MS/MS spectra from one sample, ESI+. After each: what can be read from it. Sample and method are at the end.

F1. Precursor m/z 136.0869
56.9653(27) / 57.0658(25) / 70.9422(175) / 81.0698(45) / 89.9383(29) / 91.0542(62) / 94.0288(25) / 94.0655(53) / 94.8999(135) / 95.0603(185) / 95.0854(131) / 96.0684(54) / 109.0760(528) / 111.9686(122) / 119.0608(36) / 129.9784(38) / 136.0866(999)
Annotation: The ion is C7H10N3+. A better scan would help confirm this. Estimated probability 0.98. Retention time: 416 s.
Assigned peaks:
  136.0866: C7H10N3+ (precursor)
  119.0608: C7H7N2+ (loss of NH3)
  109.0760: C6H9N2+ (loss of HCN)
  95.0603: C5H7N2+ (loss of C2H3N)
  94.0655: C6H8N+ (loss of CH2N2)
  81.0698: C6H9+ (loss of CHN3)

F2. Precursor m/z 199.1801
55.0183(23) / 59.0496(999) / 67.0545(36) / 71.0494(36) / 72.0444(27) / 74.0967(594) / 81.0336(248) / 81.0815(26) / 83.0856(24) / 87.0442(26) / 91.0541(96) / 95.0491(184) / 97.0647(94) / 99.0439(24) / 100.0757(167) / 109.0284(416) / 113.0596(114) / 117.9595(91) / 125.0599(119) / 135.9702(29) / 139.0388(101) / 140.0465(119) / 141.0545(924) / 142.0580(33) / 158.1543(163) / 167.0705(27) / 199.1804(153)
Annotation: Ion C11H23N2O+, likely [M+H]+ of C11H22N2O; structure open. Class: Organic carbonic acids and derivatives. Estimated probability 0.76. Retention time: 418 s.
Ranked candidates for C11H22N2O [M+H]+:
  0.51 3-cyclohexyl-1,1-diethylurea, CCN(CC)C(=O)NC1CCCCC1
  0.49 other
Assigned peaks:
  199.1804: C11H23N2O+ (precursor)
  158.1543: C9H20NO+ (loss of C2H3N)
  100.0757: C5H10NO+ (loss of C6H13N)
  97.0647: C6H9O+
  95.0491: C6H7O+
  91.0541: C7H7+
  81.0336: C5H5O+
  74.0967: C4H12N+
  59.0496: C3H7O+

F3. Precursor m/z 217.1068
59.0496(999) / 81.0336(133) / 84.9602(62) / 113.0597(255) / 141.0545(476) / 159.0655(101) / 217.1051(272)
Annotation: The ion is C10H17O5+. A better scan would help confirm this. Estimated probability 0.91. Retention time: 265 s.
Assigned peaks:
  217.1051: C10H17O5+ (precursor)
  159.0655: C7H11O4+ (loss of C3H6O)
  141.0545: C7H9O3+ (loss of C3H8O2)
  113.0597: C6H9O2+
  81.0336: C5H5O+
  59.0496: C3H7O+

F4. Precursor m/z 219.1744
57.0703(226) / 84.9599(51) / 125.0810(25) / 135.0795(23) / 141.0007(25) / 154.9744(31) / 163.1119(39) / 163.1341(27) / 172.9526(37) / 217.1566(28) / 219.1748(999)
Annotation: Ion C15H23O+, likely [M+H]+ of C15H22O; structure open. A better scan would help confirm this. Estimated probability 0.80. Retention time: 392 s.
Assigned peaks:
  219.1748: C15H23O+ (precursor)
  163.1119: C11H15O+ (loss of C4H8)
  135.0795: C9H11O+ (loss of C6H12)
  57.0703: C4H9+

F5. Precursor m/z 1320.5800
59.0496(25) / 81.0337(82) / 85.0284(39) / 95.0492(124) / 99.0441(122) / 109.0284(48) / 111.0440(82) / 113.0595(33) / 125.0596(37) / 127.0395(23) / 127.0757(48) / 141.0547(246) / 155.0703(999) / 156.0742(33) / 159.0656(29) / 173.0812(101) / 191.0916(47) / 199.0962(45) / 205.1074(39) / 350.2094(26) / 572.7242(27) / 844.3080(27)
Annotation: Fragments with one fitting formula: 155.0703 C8H11O3+, 141.0547 C7H9O3+, 111.0440 C6H7O2+, 99.0441 C5H7O2+, 95.0492 C6H7O+, 81.0337 C5H5O+. Retention time: 308 s.

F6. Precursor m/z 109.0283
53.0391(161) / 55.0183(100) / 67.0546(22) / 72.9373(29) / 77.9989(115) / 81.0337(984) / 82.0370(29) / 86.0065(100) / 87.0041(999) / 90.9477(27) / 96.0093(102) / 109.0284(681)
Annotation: The ion is C6H5O2+. Retention time: 359 s.

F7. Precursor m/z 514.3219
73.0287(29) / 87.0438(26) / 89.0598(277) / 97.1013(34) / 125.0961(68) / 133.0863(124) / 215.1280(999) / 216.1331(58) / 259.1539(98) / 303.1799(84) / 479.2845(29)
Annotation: Ion C23H48NO11+, likely [M+NH4]+ of C23H44O11; structure open. Estimated probability 0.86. Retention time: 239 s.
Ranked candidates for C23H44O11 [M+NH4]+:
  0.15 O=C(O)CCCCCCCC(=O)OCCOCCOCCOCCOCCOCCOCCO (in silico)
  0.07 O=C(CCCCCCCC(=O)OCCOCCOCCOCCO)OCCOCCOCCO (in silico)
  0.78 other
Assigned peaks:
  259.1539: C13H23O5+
  215.1280: C11H19O4+
  133.0863: C6H13O3+
  125.0961: C8H13O+
  89.0598: C4H9O2+

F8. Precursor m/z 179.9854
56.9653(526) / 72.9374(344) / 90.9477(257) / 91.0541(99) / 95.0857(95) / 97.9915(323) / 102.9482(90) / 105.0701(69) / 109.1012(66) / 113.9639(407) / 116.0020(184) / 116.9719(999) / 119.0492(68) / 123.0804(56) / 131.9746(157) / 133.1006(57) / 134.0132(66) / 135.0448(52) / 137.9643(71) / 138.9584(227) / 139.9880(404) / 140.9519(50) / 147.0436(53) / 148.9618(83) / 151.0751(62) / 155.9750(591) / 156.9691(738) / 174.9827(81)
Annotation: Likely inorganic or metal-containing ion. Estimated probability 0.80. Retention time: 323 s.

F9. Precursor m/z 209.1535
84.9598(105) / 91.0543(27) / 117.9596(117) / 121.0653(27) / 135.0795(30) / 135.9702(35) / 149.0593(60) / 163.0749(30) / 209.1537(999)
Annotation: Likely inorganic or metal-containing ion. Estimated probability 0.80. Retention time: 340 s.

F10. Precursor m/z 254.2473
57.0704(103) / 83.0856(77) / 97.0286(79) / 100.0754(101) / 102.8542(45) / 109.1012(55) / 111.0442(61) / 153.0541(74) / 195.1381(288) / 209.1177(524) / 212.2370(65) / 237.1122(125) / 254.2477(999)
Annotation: Best ion formula, uncertain: C16H32NO+. A better scan would help confirm this. Retention time: 311 s.

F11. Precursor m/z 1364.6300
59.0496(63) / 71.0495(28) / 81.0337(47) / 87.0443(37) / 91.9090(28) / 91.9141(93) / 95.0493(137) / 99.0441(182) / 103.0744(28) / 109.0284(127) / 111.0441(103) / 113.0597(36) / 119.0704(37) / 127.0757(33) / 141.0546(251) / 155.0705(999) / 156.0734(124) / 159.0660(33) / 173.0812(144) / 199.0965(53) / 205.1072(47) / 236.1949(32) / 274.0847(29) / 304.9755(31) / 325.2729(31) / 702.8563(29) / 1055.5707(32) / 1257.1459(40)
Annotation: Fragments with one fitting formula: 155.0705 C8H11O3+, 141.0546 C7H9O3+, 111.0441 C6H7O2+, 109.0284 C6H5O2+, 99.0441 C5H7O2+, 95.0493 C6H7O+, 59.0496 C3H7O+. Retention time: 312 s.

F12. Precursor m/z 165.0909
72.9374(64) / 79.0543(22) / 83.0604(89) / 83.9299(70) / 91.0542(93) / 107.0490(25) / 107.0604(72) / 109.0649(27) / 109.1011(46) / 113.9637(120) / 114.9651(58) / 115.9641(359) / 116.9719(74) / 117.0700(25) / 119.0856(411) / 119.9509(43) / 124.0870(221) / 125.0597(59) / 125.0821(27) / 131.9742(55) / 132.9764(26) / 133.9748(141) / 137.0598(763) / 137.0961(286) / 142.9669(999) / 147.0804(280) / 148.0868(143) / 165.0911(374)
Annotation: Ion C10H13O2+, likely [M+H]+ of C10H12O2; structure open. Retention time: 367 s.

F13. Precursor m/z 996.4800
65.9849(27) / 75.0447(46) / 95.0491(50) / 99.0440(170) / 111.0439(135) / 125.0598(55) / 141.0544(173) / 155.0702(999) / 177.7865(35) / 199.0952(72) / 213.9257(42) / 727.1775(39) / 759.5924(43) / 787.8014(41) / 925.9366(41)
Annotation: Fragments with one fitting formula: 155.0702 C8H11O3+, 141.0544 C7H9O3+, 125.0598 C7H9O2+, 111.0439 C6H7O2+, 99.0440 C5H7O2+, 95.0491 C6H7O+. Retention time: 310 s.

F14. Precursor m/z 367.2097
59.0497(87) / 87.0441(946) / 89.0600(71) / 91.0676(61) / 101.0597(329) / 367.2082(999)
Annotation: Best ion formula, uncertain: C18H32NaO6+. A better scan would help confirm this. Estimated probability 0.76. Retention time: 213 s.
Assigned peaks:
  367.2082: C18H32NaO6+ (precursor)
  101.0597: C5H9O2+
  89.0600: C4H9O2+
  87.0441: C4H7O2+
  59.0497: C3H7O+

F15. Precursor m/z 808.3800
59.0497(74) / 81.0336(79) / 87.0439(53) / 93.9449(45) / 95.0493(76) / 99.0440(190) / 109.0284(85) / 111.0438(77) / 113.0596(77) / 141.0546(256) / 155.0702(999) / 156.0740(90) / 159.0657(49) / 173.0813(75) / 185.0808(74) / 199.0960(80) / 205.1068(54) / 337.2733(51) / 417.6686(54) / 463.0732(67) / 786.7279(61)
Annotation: Fragments with one fitting formula: 155.0702 C8H11O3+, 141.0546 C7H9O3+, 113.0596 C6H9O2+, 111.0438 C6H7O2+, 109.0284 C6H5O2+, 99.0440 C5H7O2+, 95.0493 C6H7O+, 87.0439 C4H7O2+, 81.0336 C5H5O+, 59.0497 C3H7O+. Retention time: 318 s.

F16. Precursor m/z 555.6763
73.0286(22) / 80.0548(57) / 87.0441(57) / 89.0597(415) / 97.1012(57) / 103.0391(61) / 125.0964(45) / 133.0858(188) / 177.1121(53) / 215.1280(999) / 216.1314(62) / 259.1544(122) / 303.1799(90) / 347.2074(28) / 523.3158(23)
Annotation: Fragments with one fitting formula: 133.0858 C6H13O3+, 103.0391 C4H7O3+, 97.1012 C7H13+, 89.0597 C4H9O2+, 87.0441 C4H7O2+. Retention time: 242 s.

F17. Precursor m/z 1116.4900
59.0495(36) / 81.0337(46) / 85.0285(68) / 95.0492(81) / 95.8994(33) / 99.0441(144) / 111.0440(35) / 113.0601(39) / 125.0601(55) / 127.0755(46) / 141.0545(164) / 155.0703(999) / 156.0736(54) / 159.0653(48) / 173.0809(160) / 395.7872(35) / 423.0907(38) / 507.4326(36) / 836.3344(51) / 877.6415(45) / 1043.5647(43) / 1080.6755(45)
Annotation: Fragments with one fitting formula: 173.0809 C8H13O4+, 155.0703 C8H11O3+, 141.0545 C7H9O3+, 125.0601 C7H9O2+, 99.0441 C5H7O2+, 95.0492 C6H7O+, 85.0285 C4H5O2+. Retention time: 319 s.

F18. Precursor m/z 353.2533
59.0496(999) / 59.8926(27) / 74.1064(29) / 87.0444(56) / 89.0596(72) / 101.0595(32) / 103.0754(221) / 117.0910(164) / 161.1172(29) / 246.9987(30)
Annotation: [M+H]+ of C17H36O7; a weak lead is CC(O)COC(C)COC(C)COC(C)COC(C)COC(C)O or something close to it. Class: Organooxygen compounds. Estimated probability 0.51. Retention time: 211 s.
Ranked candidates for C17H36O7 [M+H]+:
  0.08 CC(O)COC(C)COC(C)COC(C)COC(C)COC(C)O
  0.08 CC(O)COC(C)COC(C)COC(C)COC(C)COCCO (in silico)
  0.05 CC(CO)OCC(C)OCC(C)OCC(C)OCC(C)OCCO (in silico)
  0.79 other
Assigned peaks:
  117.0910: C6H13O2+
  103.0754: C5H11O2+
  89.0596: C4H9O2+
  87.0444: C4H7O2+
  59.0496: C3H7O+

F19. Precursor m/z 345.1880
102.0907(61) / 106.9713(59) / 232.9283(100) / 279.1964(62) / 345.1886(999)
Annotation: The ion is C15H30NaO7+. Another ion of the same compound would help confirm this. Retention time: 211 s.

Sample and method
Species: Homo sapiens
Instrument: Q Exactive
Sample: time: 12:00 h; extract: 80% methanol; material: saliva
Dataset: SEED - Saliva Dataset
Tags: saliva, human, SEED
